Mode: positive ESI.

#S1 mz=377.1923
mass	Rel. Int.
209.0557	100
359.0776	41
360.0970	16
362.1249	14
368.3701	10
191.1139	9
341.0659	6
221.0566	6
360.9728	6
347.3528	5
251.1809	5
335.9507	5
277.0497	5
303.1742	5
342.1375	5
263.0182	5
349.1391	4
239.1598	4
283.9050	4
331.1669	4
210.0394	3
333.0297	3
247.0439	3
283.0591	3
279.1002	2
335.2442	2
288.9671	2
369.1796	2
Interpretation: Best ion formula, uncertain: C21H29O6+. This ion alone may not settle the call. Much of the strong signal is not assigned to this ion. RT 381 s.

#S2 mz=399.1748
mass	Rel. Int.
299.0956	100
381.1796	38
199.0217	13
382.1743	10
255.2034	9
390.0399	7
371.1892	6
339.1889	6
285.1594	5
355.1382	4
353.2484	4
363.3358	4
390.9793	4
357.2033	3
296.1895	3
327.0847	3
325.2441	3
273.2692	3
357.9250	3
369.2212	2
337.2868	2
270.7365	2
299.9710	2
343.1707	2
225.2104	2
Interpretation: Best ion formula, uncertain: C21H28NaO6+. This ion alone may not settle the call. Much of the strong signal is not assigned to this ion. RT 442 s.

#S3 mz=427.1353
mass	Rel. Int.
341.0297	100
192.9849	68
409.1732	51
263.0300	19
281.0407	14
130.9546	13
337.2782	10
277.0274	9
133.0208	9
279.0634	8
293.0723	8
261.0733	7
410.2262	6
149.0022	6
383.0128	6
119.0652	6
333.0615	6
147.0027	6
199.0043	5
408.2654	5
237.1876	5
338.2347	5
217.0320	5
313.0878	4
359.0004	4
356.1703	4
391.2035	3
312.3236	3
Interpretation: Best ion formula, uncertain: C23H23O8+. A better scan would help confirm this. Much of the strong signal is not assigned to this ion. RT 448 s.

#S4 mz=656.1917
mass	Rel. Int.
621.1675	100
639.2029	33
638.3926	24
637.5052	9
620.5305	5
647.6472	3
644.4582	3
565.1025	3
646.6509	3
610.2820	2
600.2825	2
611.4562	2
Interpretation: Best ion formula, uncertain: C32H34NO14+. A better scan would help confirm this. Much of the strong signal is not assigned to this ion. RT 539 s.

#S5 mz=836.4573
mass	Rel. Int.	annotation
801.4456	100	C40H67NO15+•
651.5709	24
819.4709	15
729.3983	12	C37H61O14+ loss of C3H9NO3
601.3350	11
401.2054	10
673.4041	8
473.2598	8
747.3860	5
273.1090	3
802.1900	3
201.0677	2
818.6157	2
Interpretation: Best ion formula, uncertain: C40H70NO17+. A better scan would help confirm this. RT 597 s.

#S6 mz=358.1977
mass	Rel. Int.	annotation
191.1051	100	C12H15O2+ from *C(C)(C)c1ccc(OCC2CO2)cc1
161.0952	24	C11H13O+ loss of C10H15NO3
135.0795	18	C9H11O+
333.8156	6
165.0514	5
Interpretation: Likely Bisphenol A diglycidyl ether, CC(C)(c1ccc(OCC2CO2)cc1)c1ccc(OCC2CO2)cc1 (C21H24O4, [M+NH4]+). Class: Benzene and substituted derivatives. RT 647 s.
Structure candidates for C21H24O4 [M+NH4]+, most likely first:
- Bisphenol A diglycidyl ether, CC(C)(c1ccc(OCC2CO2)cc1)c1ccc(OCC2CO2)cc1, p=0.74
- not listed, p=0.26

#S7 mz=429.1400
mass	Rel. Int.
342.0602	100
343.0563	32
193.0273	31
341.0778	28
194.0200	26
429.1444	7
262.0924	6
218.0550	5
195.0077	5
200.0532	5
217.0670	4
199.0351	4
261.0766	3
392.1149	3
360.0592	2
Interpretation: Candidate ion formulas, none certain: C17H25N4O7S+ 0.20. RT 671 s.

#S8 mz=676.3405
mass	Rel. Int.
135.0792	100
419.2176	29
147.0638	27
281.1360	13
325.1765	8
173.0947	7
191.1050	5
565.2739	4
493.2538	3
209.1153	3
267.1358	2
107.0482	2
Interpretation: Low-mass fragments fit 147.0638 C6H11O4+, 135.0792 C9H11O+. RT 691 s.

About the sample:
Species: Homo sapiens
MS platform: LTQ Orbitrap Velos
Preparation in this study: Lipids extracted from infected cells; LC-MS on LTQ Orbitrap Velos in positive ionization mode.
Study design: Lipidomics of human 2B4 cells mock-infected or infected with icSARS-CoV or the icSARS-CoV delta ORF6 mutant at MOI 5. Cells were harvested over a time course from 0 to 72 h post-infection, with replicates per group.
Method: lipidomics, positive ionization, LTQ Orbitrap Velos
Strain: 2B4
Treatment: icSARS-CoV delta ORF6 mutant infection
Material: cells
Dose: MOI 5
Time: 24 h post-infection
Data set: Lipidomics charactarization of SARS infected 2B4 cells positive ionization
Keywords: proteomics
Accession: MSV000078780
